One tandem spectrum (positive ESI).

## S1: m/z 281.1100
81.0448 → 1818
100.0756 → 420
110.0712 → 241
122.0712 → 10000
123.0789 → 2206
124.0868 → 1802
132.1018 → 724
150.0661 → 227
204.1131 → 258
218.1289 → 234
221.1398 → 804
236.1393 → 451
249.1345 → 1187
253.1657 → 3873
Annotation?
By mass alone: 132.1018 C6H14NO2+, 81.0448 C4H5N2+. Eluted at 0.6 min.

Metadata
Organism: Pseudo-nitzschia delicatissima
MS platform: Q-Exactive
Material: culture dissolved organic matter
Extract: filtered (DOM)
Study: Pseudonitzschia Metabolomes
Keywords: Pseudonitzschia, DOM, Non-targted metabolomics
